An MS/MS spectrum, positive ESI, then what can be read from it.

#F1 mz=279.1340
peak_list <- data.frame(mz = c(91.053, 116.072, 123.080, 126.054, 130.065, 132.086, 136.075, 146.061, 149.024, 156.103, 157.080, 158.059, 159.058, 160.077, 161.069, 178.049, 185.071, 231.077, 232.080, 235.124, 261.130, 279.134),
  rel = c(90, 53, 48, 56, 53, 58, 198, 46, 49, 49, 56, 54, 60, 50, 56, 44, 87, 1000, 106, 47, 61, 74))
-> Likely formula C14H18N2O4 ([M+H]+, ion C14H19N2O4+). Class: Carboxylic acids and derivatives. This scan alone may not settle the call. Estimated probability 0.83. RT 0.7 min.
Annotated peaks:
  m/z 279.134 C14H19N2O4+ (precursor)
  m/z 231.077 C12H11N2O3+ (loss of C2H8O)
  m/z 185.071 C11H9N2O+ (loss of C3H10O3)
  m/z 156.103 C8H14NO2+
  m/z 149.024 C8H5O3+
  m/z 146.061 C9H8NO+
  m/z 136.075 C8H10NO+
  m/z 130.065 C9H8N+
  m/z 123.080 C8H11O+
  m/z 116.072 C5H10NO2+

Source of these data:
Sample origin: Homo sapiens
Mass spectrometer: maXis
Study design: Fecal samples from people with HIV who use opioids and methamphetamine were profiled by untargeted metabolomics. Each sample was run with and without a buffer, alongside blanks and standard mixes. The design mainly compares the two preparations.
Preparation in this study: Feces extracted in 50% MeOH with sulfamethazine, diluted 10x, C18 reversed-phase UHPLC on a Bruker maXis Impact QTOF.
Sample metadata: method: C18 RP-UHPLC, Bruker maXis Impact; extract: 50% methanol; clinical group: HIV infection with opioid and methamphetamine addiction; material: feces; treatment: no buffer
Dataset: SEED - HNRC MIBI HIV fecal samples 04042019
